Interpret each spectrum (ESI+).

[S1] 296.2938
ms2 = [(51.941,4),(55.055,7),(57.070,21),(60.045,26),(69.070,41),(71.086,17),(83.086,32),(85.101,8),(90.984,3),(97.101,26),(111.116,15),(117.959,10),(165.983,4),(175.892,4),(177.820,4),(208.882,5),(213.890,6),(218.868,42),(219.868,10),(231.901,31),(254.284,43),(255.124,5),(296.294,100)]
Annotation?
Composition C19H38NO+; not identified further. A better scan would help confirm this. Confidence 0.94. tR 713 s.
Peaks:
55.055 C4H7+
57.070 C4H9+
60.045 C2H6NO+
69.070 C5H9+
71.086 C5H11+
83.086 C6H11+
85.101 C6H13+
97.101 C7H13+
111.116 C8H15+
254.284 C17H36N+ loss of C2H2O
296.294 C19H38NO+ precursor

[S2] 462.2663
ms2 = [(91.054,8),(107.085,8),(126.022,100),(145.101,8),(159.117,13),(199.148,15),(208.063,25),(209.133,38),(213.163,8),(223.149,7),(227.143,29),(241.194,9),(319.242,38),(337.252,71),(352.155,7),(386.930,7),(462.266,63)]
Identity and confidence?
Tentative composition C26H40NO4S+. Confidence 0.64. tR 713 s.
Peaks:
91.054 C7H7+
107.085 C8H11+
126.022 C2H8NO3S+
145.101 C11H13+
159.117 C12H15+
199.148 C15H19+
208.063 C7H14NO4S+
209.133 C16H17+
213.163 C16H21+
227.143 C16H19O+
319.242 C24H31+
337.252 C24H33O+
462.266 C26H40NO4S+ precursor

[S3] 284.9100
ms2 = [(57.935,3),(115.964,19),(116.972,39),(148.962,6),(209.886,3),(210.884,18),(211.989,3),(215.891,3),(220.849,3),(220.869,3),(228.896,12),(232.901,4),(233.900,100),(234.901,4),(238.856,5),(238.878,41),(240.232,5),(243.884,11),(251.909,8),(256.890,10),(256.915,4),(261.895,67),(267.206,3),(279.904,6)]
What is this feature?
Reads as inorganic or metal-containing ion. Confidence 0.80. tR 713 s.

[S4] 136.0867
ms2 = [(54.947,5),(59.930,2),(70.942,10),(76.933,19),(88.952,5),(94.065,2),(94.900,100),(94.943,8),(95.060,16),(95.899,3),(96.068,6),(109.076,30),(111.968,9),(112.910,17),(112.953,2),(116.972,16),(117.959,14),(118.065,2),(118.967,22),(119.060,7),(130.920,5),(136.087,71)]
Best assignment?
Tentative composition C7H10N3+. tR 713 s.

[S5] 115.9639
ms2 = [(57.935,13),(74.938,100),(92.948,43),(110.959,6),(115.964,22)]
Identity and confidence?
Reads as inorganic or metal-containing ion. Confidence 0.80. tR 713 s.

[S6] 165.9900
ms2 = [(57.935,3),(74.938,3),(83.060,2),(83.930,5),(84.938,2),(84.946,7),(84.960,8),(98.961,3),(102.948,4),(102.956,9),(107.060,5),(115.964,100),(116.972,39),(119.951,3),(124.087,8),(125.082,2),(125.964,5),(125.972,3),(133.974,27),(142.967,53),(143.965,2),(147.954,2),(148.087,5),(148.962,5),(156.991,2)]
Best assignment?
Reads as inorganic or metal-containing ion. Confidence 0.80. tR 714 s.

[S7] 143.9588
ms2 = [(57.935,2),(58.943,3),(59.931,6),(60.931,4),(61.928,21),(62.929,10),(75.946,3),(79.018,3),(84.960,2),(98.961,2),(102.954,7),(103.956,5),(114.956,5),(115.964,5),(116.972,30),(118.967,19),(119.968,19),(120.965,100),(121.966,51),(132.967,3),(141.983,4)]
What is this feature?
Reads as inorganic or metal-containing ion. Confidence 0.80. tR 714 s.

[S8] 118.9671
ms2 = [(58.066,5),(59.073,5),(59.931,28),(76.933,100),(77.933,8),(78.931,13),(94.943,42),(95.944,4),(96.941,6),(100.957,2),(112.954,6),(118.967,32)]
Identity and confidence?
Reads as inorganic or metal-containing ion. Confidence 0.80. tR 714 s.

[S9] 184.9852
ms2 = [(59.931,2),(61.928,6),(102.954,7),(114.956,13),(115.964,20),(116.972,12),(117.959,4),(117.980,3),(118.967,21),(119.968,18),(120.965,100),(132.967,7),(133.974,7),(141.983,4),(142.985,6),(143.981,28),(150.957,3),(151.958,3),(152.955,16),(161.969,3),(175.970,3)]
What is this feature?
Reads as inorganic or metal-containing ion. Confidence 0.80. tR 715 s.

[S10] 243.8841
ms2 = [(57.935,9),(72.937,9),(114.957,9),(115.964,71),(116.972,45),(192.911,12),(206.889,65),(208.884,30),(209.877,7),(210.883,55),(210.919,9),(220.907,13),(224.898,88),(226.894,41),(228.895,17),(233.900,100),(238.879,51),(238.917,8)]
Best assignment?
Reads as inorganic or metal-containing ion. Confidence 0.80. tR 715 s.

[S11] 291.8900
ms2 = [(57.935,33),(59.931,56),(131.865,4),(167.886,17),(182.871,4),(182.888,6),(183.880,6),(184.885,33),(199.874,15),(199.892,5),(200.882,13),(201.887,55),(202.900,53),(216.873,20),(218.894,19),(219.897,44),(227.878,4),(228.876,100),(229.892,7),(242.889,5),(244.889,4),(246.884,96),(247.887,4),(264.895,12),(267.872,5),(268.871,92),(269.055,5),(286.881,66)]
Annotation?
Reads as inorganic or metal-containing ion. Confidence 0.80. tR 715 s.

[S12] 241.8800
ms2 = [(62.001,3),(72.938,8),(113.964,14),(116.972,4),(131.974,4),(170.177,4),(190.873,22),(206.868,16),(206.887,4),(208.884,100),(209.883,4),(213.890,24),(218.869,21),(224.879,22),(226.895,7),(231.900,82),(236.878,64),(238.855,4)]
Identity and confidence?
Reads as inorganic or metal-containing ion. Confidence 0.80. tR 715 s.

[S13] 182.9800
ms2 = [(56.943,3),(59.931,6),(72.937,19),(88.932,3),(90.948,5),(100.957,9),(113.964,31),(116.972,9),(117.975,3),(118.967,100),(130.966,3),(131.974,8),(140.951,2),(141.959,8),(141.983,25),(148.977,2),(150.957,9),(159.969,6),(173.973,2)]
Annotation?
Reads as inorganic or metal-containing ion. Confidence 0.80. tR 716 s.

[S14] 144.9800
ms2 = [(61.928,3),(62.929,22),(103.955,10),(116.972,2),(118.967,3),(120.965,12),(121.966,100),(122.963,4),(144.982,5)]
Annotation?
Reads as inorganic or metal-containing ion. Confidence 0.80. tR 716 s.

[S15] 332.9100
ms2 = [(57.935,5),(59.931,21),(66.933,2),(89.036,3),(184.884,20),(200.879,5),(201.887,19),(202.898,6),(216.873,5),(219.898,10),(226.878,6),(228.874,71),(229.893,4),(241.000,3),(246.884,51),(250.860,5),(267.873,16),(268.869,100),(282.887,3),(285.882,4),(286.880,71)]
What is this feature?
Reads as inorganic or metal-containing ion. Confidence 0.80. tR 716 s.

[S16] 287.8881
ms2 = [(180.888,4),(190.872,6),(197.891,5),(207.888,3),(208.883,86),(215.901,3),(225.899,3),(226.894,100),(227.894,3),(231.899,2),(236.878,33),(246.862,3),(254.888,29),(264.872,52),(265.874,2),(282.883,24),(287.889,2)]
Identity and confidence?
Reads as inorganic or metal-containing ion. Confidence 0.80. tR 716 s.

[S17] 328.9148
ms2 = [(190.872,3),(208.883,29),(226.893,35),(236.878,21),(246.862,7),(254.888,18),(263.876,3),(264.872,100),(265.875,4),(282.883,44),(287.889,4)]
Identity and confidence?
Reads as inorganic or metal-containing ion. Confidence 0.80. tR 717 s.

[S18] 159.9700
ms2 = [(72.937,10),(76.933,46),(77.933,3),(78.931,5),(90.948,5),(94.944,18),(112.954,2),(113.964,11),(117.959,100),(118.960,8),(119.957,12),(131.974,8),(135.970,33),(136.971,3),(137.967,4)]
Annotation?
Reads as inorganic or metal-containing ion. Confidence 0.80. tR 717 s.

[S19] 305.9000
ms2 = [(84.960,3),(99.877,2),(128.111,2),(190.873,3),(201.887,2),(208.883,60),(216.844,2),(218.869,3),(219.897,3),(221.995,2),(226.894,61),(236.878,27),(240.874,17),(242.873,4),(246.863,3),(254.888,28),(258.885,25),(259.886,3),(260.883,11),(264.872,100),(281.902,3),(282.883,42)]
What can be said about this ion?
Reads as inorganic or metal-containing ion. Confidence 0.80. tR 717 s.

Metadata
Organism: Mus musculus
Acquired on: Q Exactive
Latitude and longitude as deposited: 42.06 N, 87.67 W
Material: stool
Extract: methanol-water (1:1)
Treatment: MV
Sleep: sleep deprivation
Time: post stress
Method: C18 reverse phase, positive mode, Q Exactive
Strain: C57BL/6N
Data set: ONR Primary - Stool
Tags: sleep, GNPS, ONR, Stool, Metabolomics
MassIVE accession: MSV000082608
